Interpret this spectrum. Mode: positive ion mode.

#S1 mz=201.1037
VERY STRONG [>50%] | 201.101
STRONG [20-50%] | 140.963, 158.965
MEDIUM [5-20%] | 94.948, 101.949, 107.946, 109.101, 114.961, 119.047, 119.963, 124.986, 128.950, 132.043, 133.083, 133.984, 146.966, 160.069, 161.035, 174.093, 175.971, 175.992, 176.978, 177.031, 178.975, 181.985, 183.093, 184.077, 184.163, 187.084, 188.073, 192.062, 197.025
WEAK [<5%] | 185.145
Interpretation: Precursor loses NH3 to 184.077, H2O to 183.093. No formula scored well. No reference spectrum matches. Observed at 4.9 min.

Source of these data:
Source given for the study: mixed oral bacterial isolates
Instrument: maXis
Material: biofilm extract
Dataset: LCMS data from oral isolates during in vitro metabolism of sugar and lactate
